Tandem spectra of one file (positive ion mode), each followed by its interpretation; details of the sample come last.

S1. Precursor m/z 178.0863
strong (>30%): 160.0756 [C10H10NO+ (H2O lost)]
medium (5-30%): 119.0491 [C8H7O+ (C2H5NO lost)] 178.0859 [C10H12NO2+ (precursor)] 58.0655 [C3H8N+ (C7H4O2 lost)]
weak (<5%): 161.0790
-> Likely 5-Hydroxytryptophol, OCCc1c[nH]c2ccc(O)cc12 (C10H11NO2, [M+H]+). tR 1.9 min.
Chance of each structure for C10H11NO2 [M+H]+: 5-Hydroxytryptophol, OCCc1c[nH]c2ccc(O)cc12: 74%; other: 26%

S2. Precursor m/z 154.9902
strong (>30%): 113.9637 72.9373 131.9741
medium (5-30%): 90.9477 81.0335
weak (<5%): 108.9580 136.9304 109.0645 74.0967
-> Likely inorganic or metal-containing ion. tR 2.0 min.

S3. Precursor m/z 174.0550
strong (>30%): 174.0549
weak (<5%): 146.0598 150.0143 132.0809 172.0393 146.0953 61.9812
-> C10H8NO2+; most likely C10H7NO2 as [M+H]+. No structure assigned. tR 2.0 min.

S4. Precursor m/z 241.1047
strong (>30%): 241.1046 [C10H18NaO5+ (precursor)]
medium (5-30%): 181.0472 [C7H10NaO4+ (C3H8O lost)] 159.0653 [C7H11O4+ (C3H7NaO lost)] 152.0699 223.0944 [C10H16NaO4+ (H2O lost)]
weak (<5%): 131.9010 155.1719 176.1676 66.0630
-> Tentative composition C10H18NaO5+. This scan alone may not settle the call. tR 2.0 min.

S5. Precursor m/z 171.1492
strong (>30%): 171.1491 [C9H19N2O+ (precursor)] 89.0710 [C3H9N2O+ (C6H10 lost)] 72.0446 [C3H6NO+ (C6H13N lost)]
medium (5-30%): 148.9770 83.0857 [C6H11+ (C3H8N2O lost)] 130.9663
weak (<5%): 89.9396 148.0179 107.9512 56.9652 101.9474 55.0548 [C4H7+ (C5H12N2O lost)] 70.9842 168.9899
-> C9H19N2O+; most likely C9H18N2O as [M+H]+. No structure assigned. tR 1.9 min.
Chance of each structure for C9H18N2O [M+H]+: 3-Cyclohexyl-1,1-dimethylurea, CN(C)C(=O)NC1CCCCC1: 14%; other: 86%

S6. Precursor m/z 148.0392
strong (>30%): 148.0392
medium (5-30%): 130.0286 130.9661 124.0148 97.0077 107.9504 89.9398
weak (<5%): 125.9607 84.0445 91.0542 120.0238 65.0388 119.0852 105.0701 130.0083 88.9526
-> C8H6NO2+; most likely C8H5NO2 as [M+H]+. No structure assigned. tR 2.0 min.

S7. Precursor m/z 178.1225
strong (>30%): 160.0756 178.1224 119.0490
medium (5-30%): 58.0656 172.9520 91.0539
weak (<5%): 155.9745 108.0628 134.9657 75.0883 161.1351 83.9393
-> Composition C11H16NO+; not identified further. This scan alone may not settle the call. tR 2.0 min.

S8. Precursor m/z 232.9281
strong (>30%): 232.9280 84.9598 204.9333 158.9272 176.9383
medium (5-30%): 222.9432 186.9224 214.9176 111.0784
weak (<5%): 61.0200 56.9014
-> Likely inorganic or metal-containing ion. tR 1.9 min.

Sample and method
Sample origin: Mus musculus
Acquired on: Q Exactive
Preparation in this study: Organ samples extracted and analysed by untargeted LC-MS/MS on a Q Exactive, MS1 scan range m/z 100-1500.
This injection: sex: female; material: thymus
Project: ABX 3D Mouse Plates 22-28
